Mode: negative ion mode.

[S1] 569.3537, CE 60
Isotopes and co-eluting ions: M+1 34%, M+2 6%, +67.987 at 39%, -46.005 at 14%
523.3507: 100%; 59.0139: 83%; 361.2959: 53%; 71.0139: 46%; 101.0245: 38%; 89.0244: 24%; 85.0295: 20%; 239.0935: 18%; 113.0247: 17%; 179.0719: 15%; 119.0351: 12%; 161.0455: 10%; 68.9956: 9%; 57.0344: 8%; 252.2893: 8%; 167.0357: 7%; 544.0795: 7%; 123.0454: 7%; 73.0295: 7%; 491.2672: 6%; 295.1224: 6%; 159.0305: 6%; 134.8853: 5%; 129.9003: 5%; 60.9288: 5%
Composition C27H53O12-; not identified further. Eluted at 7.6 min.
Peak formulas, by exact mass: 57.0344 = C3H5O-; 59.0139 = C2H3O2-; 71.0139 = C3H3O2-; 73.0295 = C3H5O2-; 85.0295 = C4H5O2-; 89.0244 = C3H5O3-; 101.0245 = C4H5O3-; 113.0247 = C5H5O3-; 119.0351 = C4H7O4-; 123.0454 = C7H7O2-; 159.0305 = C6H7O5-; 161.0455 = C6H9O5-; 167.0357 = C8H7O4-; 179.0719 = C10H11O3-; 239.0935 = C12H15O5-; 361.2959 = C20H41O5-

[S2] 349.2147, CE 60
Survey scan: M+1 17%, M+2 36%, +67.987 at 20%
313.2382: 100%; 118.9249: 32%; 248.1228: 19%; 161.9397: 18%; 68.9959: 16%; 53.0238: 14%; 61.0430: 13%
Ion formula probably C18H34ClO4-. Eluted at 9.2 min.

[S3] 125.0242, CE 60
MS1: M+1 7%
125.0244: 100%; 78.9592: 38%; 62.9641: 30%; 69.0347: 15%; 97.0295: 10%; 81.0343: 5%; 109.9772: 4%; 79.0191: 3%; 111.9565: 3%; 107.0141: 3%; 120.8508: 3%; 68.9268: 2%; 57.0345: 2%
Composition C6H5O3-; not identified further. Eluted at 8.8 min.

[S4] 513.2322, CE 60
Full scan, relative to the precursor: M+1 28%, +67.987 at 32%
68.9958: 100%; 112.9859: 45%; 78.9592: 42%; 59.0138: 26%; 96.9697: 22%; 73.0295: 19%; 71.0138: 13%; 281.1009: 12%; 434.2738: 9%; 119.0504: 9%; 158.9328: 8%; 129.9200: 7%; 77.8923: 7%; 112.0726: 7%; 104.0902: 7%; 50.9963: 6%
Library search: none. Formula: undetermined. Low-mass fragments fit 73.0295 C3H5O2-, 71.0138 C3H3O2-, 59.0138 C2H3O2-. Eluted at 7.8 min.

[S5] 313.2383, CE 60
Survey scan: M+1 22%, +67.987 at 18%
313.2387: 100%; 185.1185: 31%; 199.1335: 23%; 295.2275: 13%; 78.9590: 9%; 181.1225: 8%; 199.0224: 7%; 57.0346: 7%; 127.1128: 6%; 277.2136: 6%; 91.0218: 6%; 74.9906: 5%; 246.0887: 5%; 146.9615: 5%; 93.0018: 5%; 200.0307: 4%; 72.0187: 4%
Ion formula probably C18H33O4-. This spectrum alone may not be enough to confirm it. Eluted at 9.6 min.
Candidates for C18H34O4 [M-H]-, with the chance of each: Octadecanedioic acid, O=C(O)CCCCCCCCCCCCCCCCC(=O)O 0.07; none of these 0.93
Peak formulas, by exact mass: 57.0346 = C3H5O-; 127.1128 = C8H15O-; 181.1225 = C11H17O2-; 185.1185 = C10H17O3-; 199.1335 = C11H19O3-; 295.2275 = C18H31O3- (H2O lost); 313.2387 = precursor

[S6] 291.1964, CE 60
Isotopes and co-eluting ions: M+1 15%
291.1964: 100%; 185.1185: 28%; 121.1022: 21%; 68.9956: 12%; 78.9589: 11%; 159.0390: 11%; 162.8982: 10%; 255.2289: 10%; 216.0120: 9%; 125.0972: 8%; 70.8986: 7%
Ion formula probably C18H27O3-. This scan alone may not settle the call. Eluted at 9.7 min.

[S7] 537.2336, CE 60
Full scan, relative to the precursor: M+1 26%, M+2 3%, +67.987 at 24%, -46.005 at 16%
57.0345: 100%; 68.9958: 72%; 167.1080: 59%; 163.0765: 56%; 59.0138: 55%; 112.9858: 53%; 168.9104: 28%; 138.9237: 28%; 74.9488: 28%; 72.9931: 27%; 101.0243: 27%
Ion formula probably C27H37O11-. This scan alone may not settle the call. Eluted at 7.5 min.
Peak formulas, by exact mass: 57.0345 = C3H5O-; 59.0138 = C2H3O2-; 72.9931 = C2HO3-; 101.0243 = C4H5O3-; 163.0765 = C10H11O2-; 167.1080 = C10H15O2-

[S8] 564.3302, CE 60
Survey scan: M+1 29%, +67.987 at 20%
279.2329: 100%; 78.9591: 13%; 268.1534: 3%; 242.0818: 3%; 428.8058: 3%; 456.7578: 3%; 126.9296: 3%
Likely the lipid LPC 18:2 (C26H50NO7P, [M+HCOO]-). Eluted at 10.4 min.
Peak formulas, by exact mass: 78.9591 = O3P-; 279.2329 = C18H31O2-

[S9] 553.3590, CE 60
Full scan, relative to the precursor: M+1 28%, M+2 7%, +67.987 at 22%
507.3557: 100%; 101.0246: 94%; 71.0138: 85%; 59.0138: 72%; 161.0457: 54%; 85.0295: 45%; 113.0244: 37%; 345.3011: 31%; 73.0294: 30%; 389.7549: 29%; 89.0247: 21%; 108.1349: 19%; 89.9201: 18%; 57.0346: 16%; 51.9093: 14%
Composition C27H53O11-; not identified further. Eluted at 8.4 min.
Peak formulas, by exact mass: 57.0346 = C3H5O-; 59.0138 = C2H3O2-; 71.0138 = C3H3O2-; 73.0294 = C3H5O2-; 85.0295 = C4H5O2-; 89.0247 = C3H5O3-; 101.0246 = C4H5O3-; 113.0244 = C5H5O3-; 161.0457 = C6H9O5-; 345.3011 = C20H41O4-

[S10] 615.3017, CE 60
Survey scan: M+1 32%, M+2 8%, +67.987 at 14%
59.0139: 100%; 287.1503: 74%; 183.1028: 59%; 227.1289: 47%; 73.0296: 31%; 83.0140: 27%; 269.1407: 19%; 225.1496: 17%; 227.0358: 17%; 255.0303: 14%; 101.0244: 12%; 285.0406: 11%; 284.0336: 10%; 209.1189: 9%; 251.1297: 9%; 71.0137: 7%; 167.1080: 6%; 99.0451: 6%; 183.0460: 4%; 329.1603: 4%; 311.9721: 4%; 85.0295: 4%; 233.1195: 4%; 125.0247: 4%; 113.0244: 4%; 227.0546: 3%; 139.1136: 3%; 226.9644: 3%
Ion formula probably C30H47O13-. Eluted at 7.8 min.
Peak formulas, by exact mass: 59.0139 = C2H3O2-; 71.0137 = C3H3O2-; 73.0296 = C3H5O2-; 83.0140 = C4H3O2-; 99.0451 = C5H7O2-; 101.0244 = C4H5O3-; 167.1080 = C10H15O2-; 183.0460 = C12H7O2-; 183.1028 = C10H15O3-; 209.1189 = C12H17O3-; 225.1496 = C13H21O3-; 227.0358 = C13H7O4-; 227.1289 = C12H19O4-; 251.1297 = C14H19O4-; 285.0406 = C15H9O6-; 287.1503 = C14H23O6-; 329.1603 = C16H25O7-

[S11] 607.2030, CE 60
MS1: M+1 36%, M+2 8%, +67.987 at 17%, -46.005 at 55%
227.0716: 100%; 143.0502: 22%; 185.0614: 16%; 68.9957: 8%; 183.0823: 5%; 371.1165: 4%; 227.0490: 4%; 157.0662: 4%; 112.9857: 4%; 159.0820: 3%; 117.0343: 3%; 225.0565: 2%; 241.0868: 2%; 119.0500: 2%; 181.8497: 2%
Ion formula probably C29H35O14-. Eluted at 7.8 min.
Peak formulas, by exact mass: 143.0502 = C10H7O-; 157.0662 = C11H9O-; 183.0823 = C13H11O-; 185.0614 = C12H9O2-; 227.0716 = C14H11O3-

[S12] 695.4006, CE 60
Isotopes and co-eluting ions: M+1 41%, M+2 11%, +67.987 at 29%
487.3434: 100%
Likely Arjunglucoside II, CC1(C)CCC2(C(=O)OC3OC(CO)C(O)C(O)C3O)CCC3(C)C(=CCC4C5(C)CC(O)C(O)C(C)(CO)C5CCC43C)C2C1 or a close isomer (C36H58O10, [M+HCOO]-). Eluted at 9.2 min.
Peak formulas, by exact mass: 487.3434 = C30H47O5-

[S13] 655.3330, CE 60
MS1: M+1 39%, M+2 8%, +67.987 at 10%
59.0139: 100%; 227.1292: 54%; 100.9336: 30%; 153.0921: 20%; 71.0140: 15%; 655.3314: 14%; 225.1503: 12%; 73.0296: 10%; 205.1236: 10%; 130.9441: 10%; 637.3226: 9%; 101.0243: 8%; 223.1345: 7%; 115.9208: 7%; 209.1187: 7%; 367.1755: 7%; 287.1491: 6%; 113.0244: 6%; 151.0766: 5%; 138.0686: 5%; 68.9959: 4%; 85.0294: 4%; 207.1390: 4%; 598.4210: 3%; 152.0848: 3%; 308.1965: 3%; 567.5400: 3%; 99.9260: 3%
Ion formula probably C33H51O13-. Eluted at 7.5 min.
Peak formulas, by exact mass: 59.0139 = C2H3O2-; 71.0140 = C3H3O2-; 73.0296 = C3H5O2-; 101.0243 = C4H5O3-; 113.0244 = C5H5O3-; 151.0766 = C9H11O2-; 153.0921 = C9H13O2-; 205.1236 = C13H17O2-; 209.1187 = C12H17O3-; 223.1345 = C13H19O3-; 225.1503 = C13H21O3-; 227.1292 = C12H19O4-; 367.1755 = C19H27O7-; 637.3226 = C33H49O12- (H2O lost); 655.3314 = precursor

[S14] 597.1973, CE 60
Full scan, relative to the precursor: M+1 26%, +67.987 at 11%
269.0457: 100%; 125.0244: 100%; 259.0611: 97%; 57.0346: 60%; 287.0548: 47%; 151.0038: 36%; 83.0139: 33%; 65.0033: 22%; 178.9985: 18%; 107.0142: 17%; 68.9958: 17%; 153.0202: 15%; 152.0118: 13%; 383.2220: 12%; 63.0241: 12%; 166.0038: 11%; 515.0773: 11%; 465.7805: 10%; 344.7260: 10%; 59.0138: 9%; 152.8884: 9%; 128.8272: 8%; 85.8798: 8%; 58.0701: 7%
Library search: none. Formula: undetermined. Low-mass fragments fit 125.0244 C6H5O3-, 83.0139 C4H3O2-, 63.0241 C5H3-, 59.0138 C2H3O2-, 57.0346 C3H5O-. Eluted at 8.1 min.

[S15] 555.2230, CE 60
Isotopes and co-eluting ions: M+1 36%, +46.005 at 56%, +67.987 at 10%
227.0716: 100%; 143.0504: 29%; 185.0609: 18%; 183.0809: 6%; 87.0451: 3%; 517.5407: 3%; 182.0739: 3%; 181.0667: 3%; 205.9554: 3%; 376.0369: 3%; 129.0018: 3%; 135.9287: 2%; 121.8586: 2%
Ion formula probably C30H35O10-. Eluted at 7.9 min.
Peak formulas, by exact mass: 143.0504 = C10H7O-; 183.0809 = C13H11O-; 185.0609 = C12H9O2-; 227.0716 = C14H11O3-

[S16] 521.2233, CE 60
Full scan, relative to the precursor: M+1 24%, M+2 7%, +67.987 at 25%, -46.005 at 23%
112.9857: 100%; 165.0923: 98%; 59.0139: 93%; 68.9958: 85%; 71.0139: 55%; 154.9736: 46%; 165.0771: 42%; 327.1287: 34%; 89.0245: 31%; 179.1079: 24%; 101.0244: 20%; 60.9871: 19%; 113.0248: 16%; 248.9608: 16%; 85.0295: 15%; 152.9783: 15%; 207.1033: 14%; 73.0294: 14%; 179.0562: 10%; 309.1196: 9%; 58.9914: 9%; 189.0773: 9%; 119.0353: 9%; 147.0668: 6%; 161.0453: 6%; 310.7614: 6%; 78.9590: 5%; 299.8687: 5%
Composition C23H37O13-; not identified further. Eluted at 7.3 min.
Peak formulas, by exact mass: 59.0139 = C2H3O2-; 71.0139 = C3H3O2-; 73.0294 = C3H5O2-; 85.0295 = C4H5O2-; 89.0245 = C3H5O3-; 101.0244 = C4H5O3-; 113.0248 = C5H5O3-; 119.0353 = C4H7O4-; 147.0668 = C6H11O4-; 161.0453 = C6H9O5-; 165.0771 = C6H13O5-; 165.0923 = C10H13O2-; 179.0562 = C6H11O6-; 179.1079 = C11H15O2-; 189.0773 = C8H13O5-; 207.1033 = C12H15O3-; 309.1196 = C12H21O9-

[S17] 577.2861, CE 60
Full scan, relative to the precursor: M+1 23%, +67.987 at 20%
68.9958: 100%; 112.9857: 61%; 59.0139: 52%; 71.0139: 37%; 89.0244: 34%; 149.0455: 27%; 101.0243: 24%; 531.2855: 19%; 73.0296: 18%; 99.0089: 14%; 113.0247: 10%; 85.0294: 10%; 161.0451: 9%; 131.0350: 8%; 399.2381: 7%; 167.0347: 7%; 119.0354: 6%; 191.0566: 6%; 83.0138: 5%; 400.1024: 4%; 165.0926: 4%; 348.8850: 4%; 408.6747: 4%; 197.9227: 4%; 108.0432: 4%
Composition C27H45O13-; not identified further. Eluted at 7.7 min.
Peak formulas, by exact mass: 59.0139 = C2H3O2-; 71.0139 = C3H3O2-; 73.0296 = C3H5O2-; 83.0138 = C4H3O2-; 85.0294 = C4H5O2-; 89.0244 = C3H5O3-; 99.0089 = C4H3O3-; 101.0243 = C4H5O3-; 113.0247 = C5H5O3-; 119.0354 = C4H7O4-; 131.0350 = C5H7O4-; 149.0455 = C5H9O5-; 161.0451 = C6H9O5-; 165.0926 = C10H13O2-; 167.0347 = C8H7O4-; 191.0566 = C7H11O6-; 399.2381 = C21H35O7-

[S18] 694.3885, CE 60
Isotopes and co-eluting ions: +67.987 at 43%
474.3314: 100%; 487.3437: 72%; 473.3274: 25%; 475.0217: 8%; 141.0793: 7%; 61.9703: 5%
Composition C37H57O12-; not identified further. The selected precursor is its M+1 isotope peak. Eluted at 8.4 min.

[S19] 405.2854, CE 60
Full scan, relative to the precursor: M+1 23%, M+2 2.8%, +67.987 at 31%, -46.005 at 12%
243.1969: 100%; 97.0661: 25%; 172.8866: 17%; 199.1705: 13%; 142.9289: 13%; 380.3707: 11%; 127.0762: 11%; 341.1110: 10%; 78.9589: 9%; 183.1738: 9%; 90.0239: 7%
Composition C21H41O7-; not identified further. This scan alone may not settle the call. Eluted at 8.4 min.
Peak formulas, by exact mass: 97.0661 = C6H9O-; 127.0762 = C7H11O2-; 199.1705 = C12H23O2-; 243.1969 = C14H27O3-

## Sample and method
MS platform: Thermo Q Exactive Orbitrap
Preparation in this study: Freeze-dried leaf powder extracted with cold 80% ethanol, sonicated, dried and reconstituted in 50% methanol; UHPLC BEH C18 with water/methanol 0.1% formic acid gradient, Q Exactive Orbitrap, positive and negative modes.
Run type: pooled QC
Method: negative mode
Run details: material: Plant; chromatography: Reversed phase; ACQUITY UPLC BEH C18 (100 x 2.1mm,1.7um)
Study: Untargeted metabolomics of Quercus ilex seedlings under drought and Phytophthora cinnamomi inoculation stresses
